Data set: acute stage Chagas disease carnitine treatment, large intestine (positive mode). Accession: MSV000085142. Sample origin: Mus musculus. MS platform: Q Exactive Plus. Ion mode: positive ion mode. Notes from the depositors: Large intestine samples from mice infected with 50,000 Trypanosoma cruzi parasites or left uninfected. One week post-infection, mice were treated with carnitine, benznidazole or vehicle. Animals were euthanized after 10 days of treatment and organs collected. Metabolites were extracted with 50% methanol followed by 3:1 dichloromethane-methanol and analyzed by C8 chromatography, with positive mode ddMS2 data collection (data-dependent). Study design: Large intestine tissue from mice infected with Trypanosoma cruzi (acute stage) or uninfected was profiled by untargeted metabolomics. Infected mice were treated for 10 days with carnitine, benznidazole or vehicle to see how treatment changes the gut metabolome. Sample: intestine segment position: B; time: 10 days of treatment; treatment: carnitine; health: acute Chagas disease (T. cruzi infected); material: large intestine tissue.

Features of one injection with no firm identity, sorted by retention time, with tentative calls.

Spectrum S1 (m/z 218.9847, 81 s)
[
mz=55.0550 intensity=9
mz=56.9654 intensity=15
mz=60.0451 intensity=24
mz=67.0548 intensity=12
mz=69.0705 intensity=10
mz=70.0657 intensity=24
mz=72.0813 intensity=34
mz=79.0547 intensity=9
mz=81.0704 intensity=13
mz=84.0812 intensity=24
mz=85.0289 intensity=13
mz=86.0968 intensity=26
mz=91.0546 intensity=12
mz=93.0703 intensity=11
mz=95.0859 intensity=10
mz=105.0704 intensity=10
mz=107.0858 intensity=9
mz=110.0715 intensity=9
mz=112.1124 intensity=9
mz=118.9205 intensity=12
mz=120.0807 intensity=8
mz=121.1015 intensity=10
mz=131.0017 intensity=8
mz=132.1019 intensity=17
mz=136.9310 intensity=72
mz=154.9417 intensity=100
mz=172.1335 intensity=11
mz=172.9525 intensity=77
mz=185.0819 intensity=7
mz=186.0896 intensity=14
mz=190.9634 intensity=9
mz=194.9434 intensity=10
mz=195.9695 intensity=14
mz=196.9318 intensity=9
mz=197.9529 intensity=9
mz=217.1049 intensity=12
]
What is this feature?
Reads as inorganic or metal-containing ion. This scan alone may not settle the call.

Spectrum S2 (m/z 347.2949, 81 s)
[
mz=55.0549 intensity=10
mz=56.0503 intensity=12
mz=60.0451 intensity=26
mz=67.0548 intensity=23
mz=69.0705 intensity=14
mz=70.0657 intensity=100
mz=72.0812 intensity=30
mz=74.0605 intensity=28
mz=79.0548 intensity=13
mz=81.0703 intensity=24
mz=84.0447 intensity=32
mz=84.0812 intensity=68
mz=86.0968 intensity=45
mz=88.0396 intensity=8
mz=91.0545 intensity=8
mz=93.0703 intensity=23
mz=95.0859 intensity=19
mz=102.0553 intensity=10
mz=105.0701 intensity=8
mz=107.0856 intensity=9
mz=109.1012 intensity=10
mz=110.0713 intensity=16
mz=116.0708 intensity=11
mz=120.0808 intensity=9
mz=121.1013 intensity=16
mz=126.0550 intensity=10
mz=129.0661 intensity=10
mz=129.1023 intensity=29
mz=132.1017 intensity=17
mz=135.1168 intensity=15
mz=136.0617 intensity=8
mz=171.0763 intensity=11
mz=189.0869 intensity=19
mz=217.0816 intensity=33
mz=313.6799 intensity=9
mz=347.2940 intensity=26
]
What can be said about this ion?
Low-mass fragments fit 135.1168 C10H15+, 129.0661 C5H9N2O2+, 121.1013 C9H13+, 120.0808 C8H10N+, 116.0708 C5H10NO2+, 110.0713 C5H8N3+, 109.1012 C8H13+, 107.0856 C8H11+, 105.0701 C8H9+, 102.0553 C4H8NO2+, 95.0859 C7H11+, 93.0703 C7H9+, 91.0545 C7H7+, 88.0396 C3H6NO2+, 86.0968 C5H12N+, 84.0812 C5H10N+, 84.0447 C4H6NO+, 81.0703 C6H9+, 79.0548 C6H7+, 74.0605 C3H8NO+, 72.0812 C4H10N+, 70.0657 C4H8N+, 69.0705 C5H9+, 67.0548 C5H7+, 60.0451 C2H6NO+, 56.0503 C3H6N+, 55.0549 C4H7+. Possible markers: 110.0713 (histidine immonium), 86.0968 (leucine or isoleucine immonium), 84.0812 (lysine or pipecolate immonium).

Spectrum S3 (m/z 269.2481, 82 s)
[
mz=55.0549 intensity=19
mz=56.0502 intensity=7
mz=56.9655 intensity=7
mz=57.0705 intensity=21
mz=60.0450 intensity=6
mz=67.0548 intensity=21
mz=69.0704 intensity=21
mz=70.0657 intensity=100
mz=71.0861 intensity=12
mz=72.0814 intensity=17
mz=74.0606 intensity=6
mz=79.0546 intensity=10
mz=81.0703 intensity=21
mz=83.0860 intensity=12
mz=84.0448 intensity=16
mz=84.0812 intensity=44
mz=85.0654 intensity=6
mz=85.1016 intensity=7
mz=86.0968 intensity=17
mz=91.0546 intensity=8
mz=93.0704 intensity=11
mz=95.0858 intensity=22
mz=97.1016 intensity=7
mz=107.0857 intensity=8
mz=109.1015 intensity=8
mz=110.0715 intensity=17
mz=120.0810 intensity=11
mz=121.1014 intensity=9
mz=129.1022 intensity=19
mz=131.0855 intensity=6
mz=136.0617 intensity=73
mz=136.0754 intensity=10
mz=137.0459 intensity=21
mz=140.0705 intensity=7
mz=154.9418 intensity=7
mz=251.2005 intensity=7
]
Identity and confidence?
Low-mass fragments fit 109.1015 C8H13+, 97.1016 C7H13+, 95.0858 C7H11+, 85.1016 C6H13+, 85.0654 C5H9O+, 83.0860 C6H11+, 81.0703 C6H9+, 71.0861 C5H11+, 69.0704 C5H9+, 67.0548 C5H7+, 60.0450 C2H6NO+, 57.0705 C4H9+, 56.0502 C3H6N+, 55.0549 C4H7+.

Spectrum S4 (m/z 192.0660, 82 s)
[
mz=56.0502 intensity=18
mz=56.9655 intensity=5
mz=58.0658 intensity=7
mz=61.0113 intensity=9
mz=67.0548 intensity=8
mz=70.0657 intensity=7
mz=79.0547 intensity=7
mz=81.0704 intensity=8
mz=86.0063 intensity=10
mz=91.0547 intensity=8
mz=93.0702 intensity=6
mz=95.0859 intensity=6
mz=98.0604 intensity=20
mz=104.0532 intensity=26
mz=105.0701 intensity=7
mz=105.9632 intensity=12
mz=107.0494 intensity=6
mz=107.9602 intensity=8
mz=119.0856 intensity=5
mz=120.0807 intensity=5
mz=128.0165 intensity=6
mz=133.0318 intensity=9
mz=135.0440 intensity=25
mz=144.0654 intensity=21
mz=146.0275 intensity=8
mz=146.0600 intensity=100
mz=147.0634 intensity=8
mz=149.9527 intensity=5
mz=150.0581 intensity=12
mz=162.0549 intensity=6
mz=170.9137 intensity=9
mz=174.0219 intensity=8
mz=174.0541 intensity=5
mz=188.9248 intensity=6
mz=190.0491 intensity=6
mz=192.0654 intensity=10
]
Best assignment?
[M+H]+ of C10H9NO3; a weak lead is 5-hydroxyindole-3-acetic acid, O=C(O)Cc1c[nH]c2ccc(O)cc12 or something close to it.
Candidates for C10H9NO3 [M+H]+, with the chance of each: 5-hydroxyindole-3-acetic acid, O=C(O)Cc1c[nH]c2ccc(O)cc12 0.43; none of these 0.57
Peak formulas, by exact mass: 192.0654 C10H10NO3+ precursor; 162.0549 C9H8NO2+ (CH2O lost); 146.0600 C9H8NO+ (CH2O2 lost); 135.0440 C8H7O2+ (C2H3NO lost); 120.0807 C8H10N+ (C2O3 lost); 107.0494 C7H7O+ (C3H3NO2 lost); 105.0701 C8H9+ (C2HNO3 lost); 93.0702 C7H9+ (C3HNO3 lost); 91.0547 C7H7+; 79.0547 C6H7+; 67.0548 C5H7+; 56.0502 C3H6N+

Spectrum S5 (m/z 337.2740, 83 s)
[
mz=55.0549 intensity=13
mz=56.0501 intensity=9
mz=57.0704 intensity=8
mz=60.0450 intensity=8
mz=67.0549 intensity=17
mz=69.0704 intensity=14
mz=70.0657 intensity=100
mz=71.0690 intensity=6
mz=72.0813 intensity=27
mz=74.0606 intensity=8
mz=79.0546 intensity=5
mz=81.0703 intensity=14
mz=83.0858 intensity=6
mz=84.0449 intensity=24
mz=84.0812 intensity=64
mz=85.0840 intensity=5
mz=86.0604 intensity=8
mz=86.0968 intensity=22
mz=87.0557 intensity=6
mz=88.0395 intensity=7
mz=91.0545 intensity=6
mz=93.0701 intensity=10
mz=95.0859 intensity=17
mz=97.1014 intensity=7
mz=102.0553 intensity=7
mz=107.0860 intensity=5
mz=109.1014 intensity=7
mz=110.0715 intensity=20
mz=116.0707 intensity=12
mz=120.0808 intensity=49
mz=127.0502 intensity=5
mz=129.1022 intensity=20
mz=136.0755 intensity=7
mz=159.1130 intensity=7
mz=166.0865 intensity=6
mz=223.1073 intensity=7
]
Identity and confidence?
Low-mass fragments fit 120.0808 C8H10N+, 116.0707 C5H10NO2+, 110.0715 C5H8N3+, 109.1014 C8H13+, 107.0860 C8H11+, 102.0553 C4H8NO2+, 97.1014 C7H13+, 95.0859 C7H11+, 93.0701 C7H9+, 91.0545 C7H7+, 88.0395 C3H6NO2+, 87.0557 C3H7N2O+, 86.0968 C5H12N+, 86.0604 C4H8NO+, 84.0812 C5H10N+, 84.0449 C4H6NO+, 83.0858 C6H11+, 81.0703 C6H9+, 79.0546 C6H7+, 74.0606 C3H8NO+, 72.0813 C4H10N+, 70.0657 C4H8N+, 69.0704 C5H9+, 67.0549 C5H7+, 60.0450 C2H6NO+, 57.0704 C4H9+, 56.0501 C3H6N+, 55.0549 C4H7+. Possible markers: 120.0808 (phenylalanine immonium), 110.0715 (histidine immonium), 86.0968 (leucine or isoleucine immonium).

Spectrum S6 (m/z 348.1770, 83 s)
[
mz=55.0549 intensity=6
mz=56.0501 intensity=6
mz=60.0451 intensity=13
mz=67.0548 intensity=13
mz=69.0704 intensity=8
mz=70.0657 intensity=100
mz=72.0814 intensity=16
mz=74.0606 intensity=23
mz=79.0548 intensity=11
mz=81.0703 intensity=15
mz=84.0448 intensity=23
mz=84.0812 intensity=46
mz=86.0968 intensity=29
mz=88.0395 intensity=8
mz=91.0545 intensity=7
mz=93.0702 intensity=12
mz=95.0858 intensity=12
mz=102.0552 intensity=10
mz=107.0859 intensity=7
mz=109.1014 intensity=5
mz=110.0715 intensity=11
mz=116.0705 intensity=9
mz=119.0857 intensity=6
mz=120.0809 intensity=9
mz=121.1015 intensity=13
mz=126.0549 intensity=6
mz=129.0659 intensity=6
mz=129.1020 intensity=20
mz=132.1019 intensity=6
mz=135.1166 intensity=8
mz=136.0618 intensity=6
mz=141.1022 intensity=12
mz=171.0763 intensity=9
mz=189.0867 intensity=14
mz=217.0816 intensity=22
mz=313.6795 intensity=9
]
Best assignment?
Likely formula C14H25N3O7 ([M+H]+, ion C14H26N3O7+).
Candidates for C14H25N3O7 [M+H]+, with the chance of each: Thr-Asp-Leu, CC(C)CC(NC(=O)C(CC(=O)O)NC(=O)C(N)C(C)O)C(=O)O 0.08; Thr-Asp-Ile, CCC(C)C(NC(=O)C(CC(=O)O)NC(=O)C(N)C(C)O)C(=O)O 0.05; Ser-Glu-Leu, CC(C)CC(NC(=O)C(CCC(=O)O)NC(=O)C(N)CO)C(=O)O 0.05; none of these 0.82
Peak formulas, by exact mass: 217.0816 C8H13N2O5+; 189.0867 C7H13N2O4+; 171.0763 C7H11N2O3+; 141.1022 C7H13N2O+; 135.1166 C10H15+; 132.1019 C6H14NO2+; 129.1020 C6H13N2O+; 129.0659 C5H9N2O2+; 126.0549 C6H8NO2+; 121.1015 C9H13+; 120.0809 C8H10N+; 119.0857 C9H11+; 116.0705 C5H10NO2+; 110.0715 C5H8N3+; 109.1014 C8H13+; 107.0859 C8H11+; 102.0552 C4H8NO2+; 95.0858 C7H11+; 93.0702 C7H9+; 91.0545 C7H7+; 88.0395 C3H6NO2+; 86.0968 C5H12N+; 84.0812 C5H10N+; 84.0448 C4H6NO+; 81.0703 C6H9+; 79.0548 C6H7+; 74.0606 C3H8NO+; 72.0814 C4H10N+; 70.0657 C4H8N+; 69.0704 C5H9+; 67.0548 C5H7+; 60.0451 C2H6NO+; 56.0501 C3H6N+; 55.0549 C4H7+

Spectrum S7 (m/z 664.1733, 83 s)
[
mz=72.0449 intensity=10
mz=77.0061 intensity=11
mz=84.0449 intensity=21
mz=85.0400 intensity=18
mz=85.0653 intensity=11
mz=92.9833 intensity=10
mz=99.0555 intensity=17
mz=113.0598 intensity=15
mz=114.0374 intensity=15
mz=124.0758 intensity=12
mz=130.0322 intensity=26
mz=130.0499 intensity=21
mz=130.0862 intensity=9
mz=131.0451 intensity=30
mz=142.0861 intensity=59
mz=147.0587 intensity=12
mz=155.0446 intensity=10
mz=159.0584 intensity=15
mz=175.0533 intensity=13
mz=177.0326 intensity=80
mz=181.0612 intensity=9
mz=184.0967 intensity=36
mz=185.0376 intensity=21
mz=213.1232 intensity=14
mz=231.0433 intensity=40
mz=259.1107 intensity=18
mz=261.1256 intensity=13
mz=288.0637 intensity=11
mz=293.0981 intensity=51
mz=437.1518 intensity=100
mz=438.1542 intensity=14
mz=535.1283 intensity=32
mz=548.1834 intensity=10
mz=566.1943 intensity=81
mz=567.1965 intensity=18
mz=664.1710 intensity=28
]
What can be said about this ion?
Low-mass fragments fit 130.0499 C5H8NO3+, 99.0555 C4H7N2O+, 85.0653 C5H9O+, 85.0400 C3H5N2O+, 84.0449 C4H6NO+, 72.0449 C3H6NO+. Possible markers: 84.0449 (glutamate or glutamine fragment).

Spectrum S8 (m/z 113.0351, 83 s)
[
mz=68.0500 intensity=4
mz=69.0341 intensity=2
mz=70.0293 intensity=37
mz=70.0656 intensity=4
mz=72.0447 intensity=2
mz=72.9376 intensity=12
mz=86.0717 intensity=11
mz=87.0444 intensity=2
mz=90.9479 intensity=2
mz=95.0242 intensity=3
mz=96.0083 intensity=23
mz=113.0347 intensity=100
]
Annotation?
Likely Uracil, O=c1cc[nH]c(=O)[nH]1 (C4H4N2O2, [M+H]+).
Candidates for C4H4N2O2 [M+H]+, with the chance of each: Uracil, O=c1cc[nH]c(=O)[nH]1 0.76; none of these 0.24
Peak formulas, by exact mass: 113.0347 C4H5N2O2+ precursor; 96.0083 C4H2NO2+ (NH3 lost); 95.0242 C4H3N2O+ (H2O lost); 70.0293 C3H4NO+ (HNCO lost)
